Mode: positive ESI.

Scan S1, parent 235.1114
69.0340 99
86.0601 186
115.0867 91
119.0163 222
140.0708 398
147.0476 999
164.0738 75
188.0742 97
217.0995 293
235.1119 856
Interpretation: C9H19N2O3S+; most likely C9H18N2O3S as [M+H]+. No structure assigned. (p = 0.83). RT = 5.4 min.
Peak formulas, by exact mass: 235.1119 C9H19N2O3S+ precursor; 188.0742 C8H14NO2S+; 164.0738 C6H14NO2S+; 147.0476 C6H11O2S+; 140.0708 C7H10NO2+; 119.0163 C4H7O2S+; 115.0867 C5H11N2O+; 86.0601 C4H8NO+; 69.0340 C4H5O+

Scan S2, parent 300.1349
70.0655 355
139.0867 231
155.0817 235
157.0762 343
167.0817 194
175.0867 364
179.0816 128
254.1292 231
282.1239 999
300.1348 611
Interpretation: Tentatively O=C1C2CC3(O)c4ccccc4NC3N2C(=O)C2CCCN12 or a related isomer (C16H17N3O3, [M+H]+). (p = 0.53). RT = 5.4 min.
Peak formulas, by exact mass: 300.1348 C16H18N3O3+ precursor; 282.1239 C16H16N3O2+; 254.1292 C15H16N3O+; 179.0816 C9H11N2O2+; 175.0867 C10H11N2O+; 167.0817 C8H11N2O2+; 157.0762 C10H9N2+; 155.0817 C7H11N2O2+; 139.0867 C7H11N2O+; 70.0655 C4H8N+
Possible structures for C16H17N3O3 [M+H]+ (probability): O=C1C2CC3(O)c4ccccc4NC3N2C(=O)C2CCCN12 53%; other 47%

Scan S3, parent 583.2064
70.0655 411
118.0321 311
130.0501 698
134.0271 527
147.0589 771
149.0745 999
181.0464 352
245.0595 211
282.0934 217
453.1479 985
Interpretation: By mass alone: 130.0501 C5H8NO3+, 70.0655 C4H8N+. No formula scored well. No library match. RT = 5.4 min

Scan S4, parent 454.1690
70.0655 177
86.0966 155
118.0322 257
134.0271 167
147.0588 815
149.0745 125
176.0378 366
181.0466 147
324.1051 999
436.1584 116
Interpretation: Precursor loses H2O to 436.1584. By mass alone: 86.0966 C5H12N+, 70.0655 C4H8N+. No formula scored well. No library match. RT = 5.5 min

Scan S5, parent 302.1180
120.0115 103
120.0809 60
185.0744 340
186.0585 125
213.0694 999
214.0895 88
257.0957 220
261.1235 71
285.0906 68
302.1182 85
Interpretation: Precursor loses CH3NO to 257.0957. Tentative formulas, best first: C12H20N3O4S+ 0.87. If right, neutral C12H19N3O4S, [M+H]+. Assuming C12H20N3O4S+: fragment formulas: 285.0906 C12H17N2O4S+, 257.0957 C11H17N2O3S+, 214.0895 C10H16NO2S+, 213.0694 C9H13N2O2S+, 186.0585 C8H12NO2S+, 185.0744 C8H13N2OS+, 120.0809 C8H10N+, 120.0115 C3H6NO2S+. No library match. RT = 5.5 min

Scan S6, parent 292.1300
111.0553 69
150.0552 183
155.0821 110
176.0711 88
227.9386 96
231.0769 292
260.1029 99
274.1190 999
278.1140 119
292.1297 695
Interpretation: Ion formula probably C14H18N3O4+. (p = 0.56). RT = 5.5 min.
Peak formulas, by exact mass: 292.1297 C14H18N3O4+ precursor; 278.1140 C13H16N3O4+; 274.1190 C14H16N3O3+; 260.1029 C13H14N3O3+; 231.0769 C12H11N2O3+; 176.0711 C10H10NO2+; 155.0821 C7H11N2O2+; 150.0552 C8H8NO2+; 111.0553 C5H7N2O+

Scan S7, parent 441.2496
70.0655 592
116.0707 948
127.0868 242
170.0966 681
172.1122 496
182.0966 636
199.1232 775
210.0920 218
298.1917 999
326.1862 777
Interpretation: Ion formula probably C24H33N4O4+. (p = 0.59). RT = 5.6 min.
Peak formulas, by exact mass: 326.1862 C19H24N3O2+; 298.1917 C18H24N3O+; 210.0920 C14H12NO+; 199.1232 C13H15N2+; 182.0966 C13H12N+; 172.1122 C12H14N+; 170.0966 C12H12N+; 127.0868 C6H11N2O+; 116.0707 C5H10NO2+; 70.0655 C4H8N+

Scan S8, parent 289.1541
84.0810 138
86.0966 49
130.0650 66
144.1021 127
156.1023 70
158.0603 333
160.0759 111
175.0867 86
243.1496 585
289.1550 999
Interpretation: C16H21N2O3+; most likely C16H20N2O3 as [M+H]+. No structure assigned. (p = 0.80). RT = 5.6 min.
Peak formulas, by exact mass: 289.1550 C16H21N2O3+ precursor; 243.1496 C15H19N2O+; 175.0867 C10H11N2O+; 160.0759 C10H10NO+; 158.0603 C10H8NO+; 156.1023 C8H14NO2+; 144.1021 C7H14NO2+; 130.0650 C9H8N+; 86.0966 C5H12N+; 84.0810 C5H10N+

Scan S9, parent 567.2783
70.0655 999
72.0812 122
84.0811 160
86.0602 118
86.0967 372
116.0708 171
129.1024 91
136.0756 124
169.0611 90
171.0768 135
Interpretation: By mass alone: 171.0768 C7H11N2O3+, 169.0611 C7H9N2O3+, 129.1024 C6H13N2O+, 116.0708 C5H10NO2+, 86.0967 C5H12N+, 86.0602 C4H8NO+, 84.0811 C5H10N+, 72.0812 C4H10N+, 70.0655 C4H8N+. No formula scored well. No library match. RT = 5.6 min

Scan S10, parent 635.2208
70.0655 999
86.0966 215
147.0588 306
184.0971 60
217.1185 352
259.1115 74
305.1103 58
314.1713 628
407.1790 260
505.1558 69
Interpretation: By mass alone: 86.0966 C5H12N+, 70.0655 C4H8N+. No formula scored well. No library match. RT = 5.8 min

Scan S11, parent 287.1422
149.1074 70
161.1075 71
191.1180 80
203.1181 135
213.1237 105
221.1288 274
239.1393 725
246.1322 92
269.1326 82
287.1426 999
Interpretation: Precursor loses H2O to 269.1326, CH4S to 239.1393. Tentative formulas, best first: C13H23N2O3S+ 0.84. If right, neutral C13H22N2O3S, [M+H]+. Assuming C13H23N2O3S+: fragment formulas: 269.1326 C13H21N2O2S+, 239.1393 C12H19N2O3+, 221.1288 C12H17N2O2+, 213.1237 C10H17N2O3+, 203.1181 C12H15N2O+, 191.1180 C11H15N2O+, 161.1075 C10H13N2+, 149.1074 C9H13N2+. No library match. RT = 5.9 min

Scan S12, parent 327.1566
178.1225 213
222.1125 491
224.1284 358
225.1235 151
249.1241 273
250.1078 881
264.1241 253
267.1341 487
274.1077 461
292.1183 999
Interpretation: Ion formula probably C15H23N2O6+. (p = 0.52). RT = 5.9 min.
Peak formulas, by exact mass: 292.1183 C15H18NO5+; 274.1077 C15H16NO4+; 267.1341 C13H19N2O4+; 264.1241 C14H18NO4+; 250.1078 C13H16NO4+; 249.1241 C13H17N2O3+; 225.1235 C11H17N2O3+; 224.1284 C12H18NO3+; 222.1125 C12H16NO3+; 178.1225 C11H16NO+

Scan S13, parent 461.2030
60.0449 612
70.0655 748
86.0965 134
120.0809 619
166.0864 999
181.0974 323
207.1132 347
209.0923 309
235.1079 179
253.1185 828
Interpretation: C22H29N4O7+; most likely C22H28N4O7 as [M+H]+. No structure assigned. (p = 0.73). RT = 6.0 min.
Peak formulas, by exact mass: 253.1185 C12H17N2O4+; 235.1079 C12H15N2O3+; 209.0923 C10H13N2O3+; 207.1132 C11H15N2O2+; 181.0974 C9H13N2O2+; 166.0864 C9H12NO2+; 120.0809 C8H10N+; 86.0965 C5H12N+; 70.0655 C4H8N+; 60.0449 C2H6NO+

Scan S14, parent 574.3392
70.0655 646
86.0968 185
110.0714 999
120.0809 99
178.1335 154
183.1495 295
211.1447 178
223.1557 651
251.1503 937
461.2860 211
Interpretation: By mass alone: 120.0809 C8H10N+, 110.0714 C5H8N3+, 86.0968 C5H12N+, 70.0655 C4H8N+. No formula scored well. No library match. RT = 6.0 min

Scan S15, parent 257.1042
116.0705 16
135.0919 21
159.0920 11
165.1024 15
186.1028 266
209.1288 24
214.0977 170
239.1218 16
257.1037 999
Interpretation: C13H13N4O2+; most likely C13H12N4O2 as [M+H]+. No structure assigned. (p = 0.72). RT = 6.0 min.
Peak formulas, by exact mass: 257.1037 C13H13N4O2+ precursor; 214.0977 C12H12N3O+; 186.1028 C11H12N3+; 159.0920 C10H11N2+
Possible structures for C13H12N4O2 [M+H]+ (probability): Lumiflavin, Cc1cc2nc3c(O)nc(=O)nc-3n(C)c2cc1C 20%; other 80%

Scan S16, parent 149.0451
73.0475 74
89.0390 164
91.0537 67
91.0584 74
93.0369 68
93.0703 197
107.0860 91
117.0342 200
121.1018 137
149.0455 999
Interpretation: By mass alone: 91.0537 C7H7+. No formula scored well. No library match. RT = 6.0 min

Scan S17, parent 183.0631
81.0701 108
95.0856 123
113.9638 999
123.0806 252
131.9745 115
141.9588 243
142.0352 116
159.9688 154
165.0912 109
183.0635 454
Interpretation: C7H12NaO4+; most likely C7H12O4 as [M+Na]+. No structure assigned. Some main peaks are unassigned, so the spectrum may be mixed. RT = 6.0 min

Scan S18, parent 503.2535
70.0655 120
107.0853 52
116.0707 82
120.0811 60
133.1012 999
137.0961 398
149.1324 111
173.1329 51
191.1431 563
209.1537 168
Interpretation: By mass alone: 173.1329 C13H17+, 149.1324 C11H17+, 137.0961 C9H13O+, 133.1012 C10H13+, 120.0811 C8H10N+, 116.0707 C5H10NO2+, 107.0853 C8H11+, 70.0655 C4H8N+. Tentative formulas, best first: C30H35N2O5+ 0.08. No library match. RT = 6.1 min

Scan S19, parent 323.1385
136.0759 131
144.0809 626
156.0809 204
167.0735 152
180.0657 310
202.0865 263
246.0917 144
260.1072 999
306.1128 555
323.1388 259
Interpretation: C19H19N2O3+; most likely C19H18N2O3 as [M+H]+. No structure assigned. (p = 0.86). RT = 6.2 min.
Peak formulas, by exact mass: 323.1388 C19H19N2O3+ precursor; 306.1128 C19H16NO3+; 260.1072 C18H14NO+; 246.0917 C17H12NO+; 202.0865 C12H12NO2+; 180.0657 C9H10NO3+; 167.0735 C12H9N+•; 156.0809 C11H10N+; 144.0809 C10H10N+; 136.0759 C8H10NO+

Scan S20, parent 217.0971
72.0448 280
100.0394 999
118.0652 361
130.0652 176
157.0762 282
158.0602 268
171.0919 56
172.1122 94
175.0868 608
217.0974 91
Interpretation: Likely N-Acetyl-beta-oxotryptamine, CC(=O)NCC(=O)c1c[nH]c2ccccc12 (C12H12N2O2, [M+H]+). (p = 0.70). RT = 6.2 min.
Peak formulas, by exact mass: 217.0974 C12H13N2O2+ precursor; 175.0868 C10H11N2O+; 171.0919 C11H11N2+; 158.0602 C10H8NO+ from *CC(=O)c1c[nH]c2ccccc12; 157.0762 C10H9N2+; 130.0652 C9H8N+ indolylmethyl (quinolinium); 118.0652 C8H8N+ from *c1c[nH]c2ccccc12; 100.0394 C4H6NO2+ from *C(=O)CNC(C)=O; 72.0448 C3H6NO+
Possible structures for C12H12N2O2 [M+H]+ (probability): N-Acetyl-beta-oxotryptamine, CC(=O)NCC(=O)c1c[nH]c2ccccc12 70%; N-[(1S)-1-(1H-indol-3-yl)-2-oxoethyl]acetamide, CC(=O)NC(C=O)c1c[nH]c2ccccc12 4%; other 26%

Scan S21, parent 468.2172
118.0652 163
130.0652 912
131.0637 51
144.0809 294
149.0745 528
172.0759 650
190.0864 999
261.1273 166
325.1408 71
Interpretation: By mass alone: 144.0809 C10H10N+, 130.0652 C9H8N+, 118.0652 C8H8N+. Tentative formulas, best first: C22H34N3O6S+ 0.49. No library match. RT = 6.2 min

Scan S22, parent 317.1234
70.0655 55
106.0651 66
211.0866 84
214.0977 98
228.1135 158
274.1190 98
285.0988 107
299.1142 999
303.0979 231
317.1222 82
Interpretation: Ion formula probably C15H17N4O4+. A better scan would help confirm this. (p = 0.61). RT = 6.2 min.
Peak formulas, by exact mass: 317.1222 C15H17N4O4+ precursor; 299.1142 C15H15N4O3+; 285.0988 C14H13N4O3+; 274.1190 C14H16N3O3+; 228.1135 C13H14N3O+; 214.0977 C12H12N3O+; 211.0866 C13H11N2O+; 106.0651 C7H8N+; 70.0655 C4H8N+

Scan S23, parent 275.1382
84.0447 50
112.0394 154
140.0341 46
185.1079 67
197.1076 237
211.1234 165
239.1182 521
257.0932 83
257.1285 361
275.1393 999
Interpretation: Precursor loses H2O to 257.1285, 2 H2O to 239.1182. Tentative formulas, best first: C15H19N2O3+ 0.86. If right, neutral C15H18N2O3, [M+H]+. Assuming C15H19N2O3+: fragments: 257.1285 C15H17N2O2+, 239.1182 C15H15N2O+, 211.1234 C14H15N2+, 197.1076 C13H13N2+, 185.1079 C12H13N2+, 140.0341 C6H6NO3+, 112.0394 C5H6NO2+, 84.0447 C4H6NO+. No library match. RT = 6.3 min

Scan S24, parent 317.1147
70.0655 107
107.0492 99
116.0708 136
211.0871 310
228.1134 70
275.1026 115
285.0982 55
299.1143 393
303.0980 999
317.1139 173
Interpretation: By mass alone: 116.0708 C5H10NO2+, 107.0492 C7H7O+, 70.0655 C4H8N+. No formula scored well. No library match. RT = 6.3 min

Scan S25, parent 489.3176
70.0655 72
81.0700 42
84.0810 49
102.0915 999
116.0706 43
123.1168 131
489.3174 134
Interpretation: Tentative formulas, best first: C24H45N2O8+ 0.68. Assuming C24H45N2O8+: peaks explained: 123.1168 C9H15+, 116.0706 C5H10NO2+, 102.0915 C5H12NO+, 84.0810 C5H10N+, 81.0700 C6H9+, 70.0655 C4H8N+. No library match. RT = 6.3 min

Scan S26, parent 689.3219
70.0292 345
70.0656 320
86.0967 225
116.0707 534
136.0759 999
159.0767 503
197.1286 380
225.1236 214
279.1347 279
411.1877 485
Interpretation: By mass alone: 159.0767 C6H11N2O3+, 136.0759 C8H10NO+, 116.0707 C5H10NO2+, 86.0967 C5H12N+, 70.0656 C4H8N+, 70.0292 C3H4NO+. Tentative formulas, best first: C42H45N2O7+ 0.09. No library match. RT = 6.3 min

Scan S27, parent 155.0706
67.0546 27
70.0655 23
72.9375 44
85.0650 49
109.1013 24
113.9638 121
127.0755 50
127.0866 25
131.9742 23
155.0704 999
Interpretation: Precursor loses CO to 127.0755. By mass alone: 127.0755 C7H11O2+, 85.0650 C5H9O+, 67.0546 C5H7+. No formula scored well. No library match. RT = 6.7 min

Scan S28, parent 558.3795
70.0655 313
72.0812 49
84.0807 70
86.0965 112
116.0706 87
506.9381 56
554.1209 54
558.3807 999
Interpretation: Tentative formulas, best first: C33H52NO6+ 0.78. Assuming C33H52NO6+: fragments: 116.0706 C5H10NO2+, 86.0965 C5H12N+, 84.0807 C5H10N+, 72.0812 C4H10N+, 70.0655 C4H8N+. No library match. RT = 6.8 min

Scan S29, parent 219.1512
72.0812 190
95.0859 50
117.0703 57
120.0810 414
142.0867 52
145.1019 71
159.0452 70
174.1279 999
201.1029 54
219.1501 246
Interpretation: By mass alone: 174.1279 C12H16N+, 145.1019 C11H13+, 120.0810 C8H10N+, 117.0703 C9H9+, 72.0812 C4H10N+. No formula scored well. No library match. RT = 6.9 min

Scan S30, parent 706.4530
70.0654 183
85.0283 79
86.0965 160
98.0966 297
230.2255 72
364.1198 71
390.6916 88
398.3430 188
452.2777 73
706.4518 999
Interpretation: Tentatively beta-Chaconine, CC1CCC2C(C)C3C(CC4C5CC=C6CC(OC7OC(CO)C(O)C(O)C7OC7OC(C)C(O)C(O)C7O)CCC6(C)C5CCC43C)N2C1 or a related isomer (C39H63NO10, [M+H]+). (p = 0.69). RT = 7.0 min.
Peak formulas, by exact mass: 706.4518 C39H64NO10+ precursor; 452.2777 C25H40O7+•; 398.3430 C27H44NO+; 364.1198 C21H18NO5+; 98.0966 C6H12N+; 86.0965 C5H12N+; 85.0283 C4H5O2+; 70.0654 C4H8N+
Possible structures for C39H63NO10 [M+H]+ (probability): beta-Chaconine, CC1CCC2C(C)C3C(CC4C5CC=C6CC(OC7OC(CO)C(O)C(O)C7OC7OC(C)C(O)C(O)C7O)CCC6(C)C5CCC43C)N2C1 31%; beta2-Chaconine, CC1CCC2C(C)C3C(CC4C5CC=C6CC(OC7OC(CO)C(OC8OC(C)C(O)C(O)C8O)C(O)C7O)CCC6(C)C5CCC43C)N2C1 11%; CC1CCC(C(C)C2(C)CCC3C2=CCC2C3CC=C3CC(OC4OC(CO)C(O)C(O)C4OC4OC(C)C(O)C(O)C4O)CCC32C)NC1 11%; other 47%

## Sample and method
Sample origin: Bacteroides thetaiotaomicron
Acquired on: Q Exactive
Study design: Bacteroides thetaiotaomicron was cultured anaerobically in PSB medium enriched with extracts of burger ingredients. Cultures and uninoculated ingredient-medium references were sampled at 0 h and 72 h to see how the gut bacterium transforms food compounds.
Sample: medium: PSB; time: 72 h; treatment: Fries extract; strain: VPI-5482; extract: C18 SPE, methanol-water (1:1); method: C18 reverse phase, positive mode, Q Exactive
Title: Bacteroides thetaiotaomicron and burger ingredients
